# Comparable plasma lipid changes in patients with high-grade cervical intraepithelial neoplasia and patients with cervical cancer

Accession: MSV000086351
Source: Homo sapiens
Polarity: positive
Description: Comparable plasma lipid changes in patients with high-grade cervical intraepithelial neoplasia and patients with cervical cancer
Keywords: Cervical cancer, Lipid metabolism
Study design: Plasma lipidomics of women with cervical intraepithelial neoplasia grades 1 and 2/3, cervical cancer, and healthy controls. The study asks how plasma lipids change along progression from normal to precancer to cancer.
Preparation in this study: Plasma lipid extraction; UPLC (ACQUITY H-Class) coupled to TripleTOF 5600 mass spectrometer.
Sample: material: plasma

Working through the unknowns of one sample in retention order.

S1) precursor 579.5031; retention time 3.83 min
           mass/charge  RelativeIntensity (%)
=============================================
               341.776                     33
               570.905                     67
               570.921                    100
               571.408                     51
Likely inorganic or metal-containing ion.

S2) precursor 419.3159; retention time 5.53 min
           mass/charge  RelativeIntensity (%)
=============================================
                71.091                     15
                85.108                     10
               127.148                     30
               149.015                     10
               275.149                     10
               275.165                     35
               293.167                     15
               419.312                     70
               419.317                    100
Ion formula probably C26H43O4+.

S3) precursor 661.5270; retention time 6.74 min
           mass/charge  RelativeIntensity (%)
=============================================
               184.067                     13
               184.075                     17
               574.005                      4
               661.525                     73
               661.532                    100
Ion C36H74N2O6P+, likely [M+H]+ of C36H73N2O6P; structure open.

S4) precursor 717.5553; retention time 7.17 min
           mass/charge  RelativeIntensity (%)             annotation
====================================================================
               125.003                      2
               184.073                      9           C5H15NO4P+
               699.559                      4
               717.551                    100 C39H78N2O7P+ precursor
Ion formula probably C39H78N2O7P+.

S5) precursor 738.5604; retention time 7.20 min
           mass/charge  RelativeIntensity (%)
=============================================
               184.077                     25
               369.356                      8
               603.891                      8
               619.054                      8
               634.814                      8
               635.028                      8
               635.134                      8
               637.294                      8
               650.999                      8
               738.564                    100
Ion formula probably C42H78N2O6P+. The selected precursor is its M+1 isotope peak.

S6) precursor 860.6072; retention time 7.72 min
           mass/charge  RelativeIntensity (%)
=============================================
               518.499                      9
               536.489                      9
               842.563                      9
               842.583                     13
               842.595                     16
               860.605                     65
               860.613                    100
Ion formula probably C46H86NO13+. A better scan would help confirm this.

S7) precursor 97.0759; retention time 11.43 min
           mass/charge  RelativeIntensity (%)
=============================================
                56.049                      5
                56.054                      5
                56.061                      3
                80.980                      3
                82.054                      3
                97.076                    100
Ion formula probably C5H9N2+.

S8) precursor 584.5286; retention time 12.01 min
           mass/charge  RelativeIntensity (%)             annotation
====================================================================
               285.233                     18
               339.291                     25            C21H39O3+
               549.479                     33
               549.489                     49 C35H65O4+ (loss of H2O + NH3)
               549.496                     29
               584.531                    100 C35H70NO5+ precursor
Ion formula probably C35H70NO5+. A better scan would help confirm this.

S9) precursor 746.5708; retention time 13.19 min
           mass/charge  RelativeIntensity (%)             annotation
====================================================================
               134.095                      4              C9H12N+
               605.530                      9
               605.540                     14
               746.563                    100 C41H81NO8P+ precursor
               746.575                     60 C41H81NO8P+ precursor
Ion C41H81NO8P+, likely [M+H]+ of C41H80NO8P; structure open. Likely class: Glycerophospholipids.
